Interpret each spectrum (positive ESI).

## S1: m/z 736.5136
576.5090	68
575.5058	105	C37H67O4+
547.4743	999	C35H63O4+
475.2153	50
135.1174	80	C10H15+
121.1017	98	C9H13+
97.1016	63	C7H13+
95.0860	125	C7H11+
93.0703	57	C7H9+
83.0860	96	C6H11+
81.0703	150	C6H9+
69.0703	124	C5H9+
67.0546	100	C5H7+
55.0546	45	C4H7+
ID: Best ion formula, uncertain: C38H75NO10P+. The spectrum may be mixed. tR 695 s. Energy setting: 35.

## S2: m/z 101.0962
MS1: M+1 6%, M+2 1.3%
101.0965	111	precursor
69.0703	168	C5H9+
59.0495	999	C3H7O+
55.0545	74	C4H7+
ID: Likely formula C6H12O ([M+H]+, ion C6H13O+). Likely class: Organooxygen compounds. (p = 0.86). tR 669 s. Energy setting: 35.
Ranked candidates for C6H12O [M+H]+: Methyl isobutyl ketone, CC(=O)CC(C)C, p=0.30; 1-methoxypent-1-ene, CCCC=COC, p=0.21; 1-methoxy-3-methylbut-1-ene, COC=CC(C)C, p=0.07; none of these, p=0.42

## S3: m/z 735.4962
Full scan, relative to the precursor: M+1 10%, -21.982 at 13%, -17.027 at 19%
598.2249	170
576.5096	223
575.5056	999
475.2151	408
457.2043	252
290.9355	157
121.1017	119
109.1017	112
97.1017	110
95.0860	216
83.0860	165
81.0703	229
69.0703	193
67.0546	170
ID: Reads as multiply charged ion. Another ion of the same compound would help confirm this. (p = 0.90). tR 697 s. Energy setting: 35.

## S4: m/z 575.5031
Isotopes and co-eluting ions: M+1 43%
575.5059	999	precursor
297.2412	317
135.1175	83	C10H15+
121.1017	119	C9H13+
109.1018	90	C8H13+
97.1017	101	C7H13+
95.0860	238	C7H11+
93.0703	75	C7H9+
83.0860	151	C6H11+
81.0703	203	C6H9+
79.0547	64	C6H7+
69.0703	181	C5H9+
67.0546	159	C5H7+
55.0546	102	C4H7+
ID: Composition C37H67O4+; not identified further. (p = 0.99). tR 615 s. Energy setting: 35.

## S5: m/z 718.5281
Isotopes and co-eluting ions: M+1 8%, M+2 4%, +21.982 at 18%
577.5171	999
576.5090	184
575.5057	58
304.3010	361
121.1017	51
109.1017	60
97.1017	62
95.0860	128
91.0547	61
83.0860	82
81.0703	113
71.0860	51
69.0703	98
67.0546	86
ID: Ranked ion formulas (unconfirmed): C34H78N3O8P2+ 0.08. Low-mass fragments fit 121.1017 C9H13+, 109.1017 C8H13+, 97.1017 C7H13+, 95.0860 C7H11+, 91.0547 C7H7+, 83.0860 C6H11+, 81.0703 C6H9+, 71.0860 C5H11+, 69.0703 C5H9+, 67.0546 C5H7+. tR 578 s. Energy setting: 35.

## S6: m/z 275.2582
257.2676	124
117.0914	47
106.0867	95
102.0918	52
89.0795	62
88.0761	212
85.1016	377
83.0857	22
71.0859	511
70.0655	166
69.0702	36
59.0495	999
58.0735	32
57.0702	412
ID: Low-mass fragments fit 85.1016 C6H13+, 71.0859 C5H11+, 70.0655 C4H8N+, 59.0495 C3H7O+, 57.0702 C4H9+. Often a marker: 70.0655 (proline immonium); isomers are possible. The spectrum may be mixed. tR 563 s. Energy setting: 35.

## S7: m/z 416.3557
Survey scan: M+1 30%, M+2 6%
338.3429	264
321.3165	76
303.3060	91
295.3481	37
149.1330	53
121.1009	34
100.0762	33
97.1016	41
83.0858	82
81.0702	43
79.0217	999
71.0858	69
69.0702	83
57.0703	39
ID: Ranked ion formulas (unconfirmed): C24H50NO2S+ 0.75. If right, neutral C24H49NO2S, [M+H]+. Under C24H50NO2S+: main product ions: 338.3429 C22H44NO+, 321.3165 C22H41O+, 303.3060 C22H39+, 149.1330 C11H17+, 97.1016 C7H13+, 83.0858 C6H11+, 81.0702 C6H9+, 79.0217 C2H7OS+, 71.0858 C5H11+, 69.0702 C5H9+. tR 671 s. Energy setting: 35.

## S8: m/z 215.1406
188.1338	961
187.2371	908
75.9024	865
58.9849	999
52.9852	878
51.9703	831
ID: Composition C13H20NaO+; not identified further. Another ion of the same compound would help confirm this. The spectrum may be mixed. tR 607 s. Energy setting: 35.

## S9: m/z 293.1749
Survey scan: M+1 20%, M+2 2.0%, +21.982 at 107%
150.0018	27
149.9913	25
149.0239	999	C8H5O3+
121.0288	29
71.0858	41	C5H11+
59.0494	56	C3H7O+
57.0701	77	C4H9+
ID: Tentatively 2-nonoxycarbonylbenzoic acid, CCCCCCCCCOC(=O)c1ccccc1C(=O)O or a related isomer (C17H24O4, [M+H]+). Likely class: Benzene and substituted derivatives. (p = 0.52). tR 632 s. Energy setting: 35.
Ranked candidates for C17H24O4 [M+H]+: monoisononyl phthalate, CC(C)CCCCCCOC(=O)c1ccccc1C(=O)O, p=0.18; 2-nonoxycarbonylbenzoic acid, CCCCCCCCCOC(=O)c1ccccc1C(=O)O, p=0.17; none of these, p=0.65

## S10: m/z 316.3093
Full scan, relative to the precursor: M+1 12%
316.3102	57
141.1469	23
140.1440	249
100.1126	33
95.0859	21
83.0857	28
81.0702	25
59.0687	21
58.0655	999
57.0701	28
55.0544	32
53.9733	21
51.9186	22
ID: Reads as multiply charged ion. Another ion of the same compound would help confirm this. (p = 0.90). tR 632 s. Energy setting: 35.

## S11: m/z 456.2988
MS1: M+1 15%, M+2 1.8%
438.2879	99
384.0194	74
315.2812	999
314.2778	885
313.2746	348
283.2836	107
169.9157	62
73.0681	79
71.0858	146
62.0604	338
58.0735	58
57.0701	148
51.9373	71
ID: Mass differences fit C2H8NO4P to 315.2812. Low-mass fragments fit 71.0858 C5H11+, 62.0604 C2H8NO+, 57.0701 C4H9+. tR 667 s. Energy setting: 35.

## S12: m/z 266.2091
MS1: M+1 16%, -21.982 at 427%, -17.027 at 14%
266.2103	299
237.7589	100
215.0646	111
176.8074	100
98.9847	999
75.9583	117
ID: Composition C14H29NNaO2+; not identified further. Another ion of the same compound would help confirm this. tR 612 s. Energy setting: 35.

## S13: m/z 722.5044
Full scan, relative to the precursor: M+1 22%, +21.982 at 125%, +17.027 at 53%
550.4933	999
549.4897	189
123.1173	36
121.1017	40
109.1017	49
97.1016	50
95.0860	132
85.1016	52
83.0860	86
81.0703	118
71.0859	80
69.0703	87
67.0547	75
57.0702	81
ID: Composition C38H74O10P+; not identified further. What was isolated is the M+1 isotope of that ion. tR 607 s. Energy setting: 35.

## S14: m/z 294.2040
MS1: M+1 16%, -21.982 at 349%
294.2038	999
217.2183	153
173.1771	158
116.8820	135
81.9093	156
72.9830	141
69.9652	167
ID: Best ion formula, uncertain: C15H29NNaO3+. A better scan would help confirm this. tR 621 s. Energy setting: 35.

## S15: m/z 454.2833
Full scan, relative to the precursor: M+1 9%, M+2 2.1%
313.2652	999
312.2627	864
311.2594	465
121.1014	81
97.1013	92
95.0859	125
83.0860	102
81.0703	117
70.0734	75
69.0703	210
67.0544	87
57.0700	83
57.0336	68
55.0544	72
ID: Mass differences fit C2H8NO4P to 313.2652. Low-mass fragments fit 121.1014 C9H13+, 97.1013 C7H13+, 95.0859 C7H11+, 83.0860 C6H11+, 81.0703 C6H9+, 69.0703 C5H9+, 67.0544 C5H7+, 57.0700 C4H9+, 57.0336 C3H5O+, 55.0544 C4H7+. tR 635 s. Energy setting: 35.

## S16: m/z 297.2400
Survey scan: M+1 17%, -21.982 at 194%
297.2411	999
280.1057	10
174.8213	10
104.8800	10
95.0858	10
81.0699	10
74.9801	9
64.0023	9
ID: Composition C16H34NaO3+; not identified further. Another ion of the same compound would help confirm this. tR 667 s. Energy setting: 35.

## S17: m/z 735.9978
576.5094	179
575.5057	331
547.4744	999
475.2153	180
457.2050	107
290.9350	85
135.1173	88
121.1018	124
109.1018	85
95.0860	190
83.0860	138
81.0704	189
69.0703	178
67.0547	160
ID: Low-mass fragments fit 135.1173 C10H15+, 121.1018 C9H13+, 109.1018 C8H13+, 95.0860 C7H11+, 83.0860 C6H11+, 81.0704 C6H9+, 69.0703 C5H9+, 67.0547 C5H7+. The spectrum may be mixed. tR 698 s. Energy setting: 35.

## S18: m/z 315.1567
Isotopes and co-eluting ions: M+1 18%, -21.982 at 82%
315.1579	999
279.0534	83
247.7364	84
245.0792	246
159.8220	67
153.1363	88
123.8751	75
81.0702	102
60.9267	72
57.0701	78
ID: Best ion formula, uncertain: C17H24NaO4+. tR 630 s. Energy setting: 35.

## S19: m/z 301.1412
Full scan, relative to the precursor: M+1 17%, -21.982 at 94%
301.1421	999	precursor
245.0791	49	C12H14NaO4+
104.0709	12
84.9599	5
58.0655	26
57.0701	7	C4H9+
ID: Tentatively Dibutyl phthalate, CCCCOC(=O)c1ccccc1C(=O)OCCCC or a related isomer (C16H22O4, [M+Na]+). A better scan would help confirm this. (p = 0.57). tR 613 s. Energy setting: 35.
Ranked candidates for C16H22O4 [M+Na]+: Dibutyl phthalate, CCCCOC(=O)c1ccccc1C(=O)OCCCC, p=0.39; Diisobutyl phthalate, CC(C)COC(=O)c1ccccc1C(=O)OCC(C)C, p=0.11; Di-tert-butyl phthalate, CC(C)(C)OC(=O)c1ccccc1C(=O)OC(C)(C)C, p=0.04; none of these, p=0.46

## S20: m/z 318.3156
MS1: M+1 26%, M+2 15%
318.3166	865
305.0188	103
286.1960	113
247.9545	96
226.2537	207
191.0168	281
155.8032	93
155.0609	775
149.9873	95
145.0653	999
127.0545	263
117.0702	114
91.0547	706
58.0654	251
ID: Composition C22H40N+; not identified further. tR 589 s. Energy setting: 35.

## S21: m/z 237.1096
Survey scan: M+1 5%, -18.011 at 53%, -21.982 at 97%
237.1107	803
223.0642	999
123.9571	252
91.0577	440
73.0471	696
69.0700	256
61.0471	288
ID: Reads as siloxane background ion. (p = 0.95). tR 535 s. Energy setting: 35.

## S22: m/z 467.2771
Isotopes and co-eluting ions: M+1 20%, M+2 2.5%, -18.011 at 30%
449.2687	244	C22H42O7P+
421.3993	125
313.2746	999	C19H37O3+
155.0106	303	C3H8O5P+
143.1421	159
133.0866	167	C6H13O3+
109.1014	138	C8H13+
98.9846	220	H4O4P+
95.0860	188	C7H11+
89.0600	275	C4H9O2+
81.0702	220	C6H9+
71.0858	194	C5H11+
57.0701	422	C4H9+
54.0303	141
ID: Best ion formula, uncertain: C22H44O8P+. (p = 0.68). tR 685 s. Energy setting: 35.

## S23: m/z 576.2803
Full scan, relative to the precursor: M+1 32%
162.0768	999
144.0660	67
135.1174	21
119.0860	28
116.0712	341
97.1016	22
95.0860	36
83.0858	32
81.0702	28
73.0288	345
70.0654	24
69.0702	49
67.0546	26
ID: Ranked ion formulas (unconfirmed): C30H42NO10+ 0.87. Under C30H42NO10+: assigned ions: 162.0768 C6H12NO4+, 73.0288 C3H5O2+, 69.0702 C5H9+. tR 582 s. Energy setting: 35.

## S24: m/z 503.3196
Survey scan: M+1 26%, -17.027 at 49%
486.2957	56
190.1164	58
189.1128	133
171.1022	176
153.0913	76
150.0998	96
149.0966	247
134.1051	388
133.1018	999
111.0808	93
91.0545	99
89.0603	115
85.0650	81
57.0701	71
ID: [M+NH4]+ of C29H40O6, probably CCCc1ccc(C2OC(C(O)CO)C3OC(c4ccc(CCC)cc4)OC(CCC)C3O2)cc1. What was isolated is the M+1 isotope of that ion. (p = 0.75). tR 653 s. Energy setting: 35.

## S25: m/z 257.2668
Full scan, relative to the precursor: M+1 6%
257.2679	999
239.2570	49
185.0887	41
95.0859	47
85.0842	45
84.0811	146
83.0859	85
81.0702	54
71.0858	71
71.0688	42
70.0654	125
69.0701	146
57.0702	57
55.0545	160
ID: Tentatively N-tetradecylacetamide, CCCCCCCCCCCCCCNC(C)=O or a related isomer (C16H33NO, [M+H]+). What was isolated is the M+1 isotope of that ion. (p = 0.69). tR 664 s. Energy setting: 35.

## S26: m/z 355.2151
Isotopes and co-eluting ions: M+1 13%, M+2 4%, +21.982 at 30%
267.1637	159	C12H27O4S+
182.0068	136
156.9753	70
149.9952	57
149.9687	58
107.0707	999	C4H11O3+
98.0124	50
95.0858	53	C7H11+
89.0601	625	C4H9O2+
85.1015	115	C6H13+
72.0816	47
71.0859	322	C5H11+
69.0700	64	C5H9+
57.0702	370	C4H9+
ID: Tentatively 2-(2-dodecoxyethoxy)ethyl hydrogen sulfate, CCCCCCCCCCCCOCCOCCOS(=O)(=O)O or a related isomer (C16H34O6S, [M+H]+). (p = 0.70). tR 643 s. Energy setting: 35.
Ranked candidates for C16H34O6S [M+H]+: 2-(2-dodecoxyethoxy)ethyl hydrogen sulfate, CCCCCCCCCCCCOCCOCCOS(=O)(=O)O, p=0.70; none of these, p=0.30

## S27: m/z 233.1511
233.1521	323	precursor
193.1495	50
161.0321	47
159.1172	45	C12H15+
141.0661	82
115.0755	68	C6H11O2+
81.0703	67	C6H9+
72.0448	47
61.0396	40
59.0496	383	C3H7O+
57.0339	999	C3H5O+
56.0841	41
ID: Likely formula C13H22O2 ([M+Na]+, ion C13H22NaO2+). Another ion of the same compound would help confirm this. (p = 0.89) The spectrum may be mixed. tR 540 s. Energy setting: 35.

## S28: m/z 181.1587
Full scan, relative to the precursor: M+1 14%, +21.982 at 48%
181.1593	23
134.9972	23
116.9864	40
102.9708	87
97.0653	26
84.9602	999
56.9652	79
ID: Composition C12H21O+; not identified further. May be an in-source fragment. Much of the strong signal is not assigned to this ion. tR 584 s. Energy setting: 35.

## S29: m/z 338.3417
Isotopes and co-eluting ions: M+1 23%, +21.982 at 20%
338.3430	999	precursor
321.3166	374	C22H41O+
303.3061	335	C22H39+
109.1015	235	C8H13+
97.1017	634	C7H13+
95.0860	431	C7H11+
93.0701	190	C7H9+
83.0860	690	C6H11+
81.0703	350	C6H9+
71.0859	354	C5H11+
69.0703	824	C5H9+
67.0545	238	C5H7+
57.0703	426	C4H9+
55.0546	341	C4H7+
ID: Likely formula C22H43NO ([M+H]+, ion C22H44NO+). Likely class: Fatty Acyls. (p = 0.93). tR 606 s. Energy setting: 35.

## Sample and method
Sample origin: Vibrio cholerae
MS platform: Thermo Fusion Orbitrap
This injection: method: rp pos; strain: N16961 background; material: bacterial cells; sample source: Bacterial origin; factor: mutanat
Data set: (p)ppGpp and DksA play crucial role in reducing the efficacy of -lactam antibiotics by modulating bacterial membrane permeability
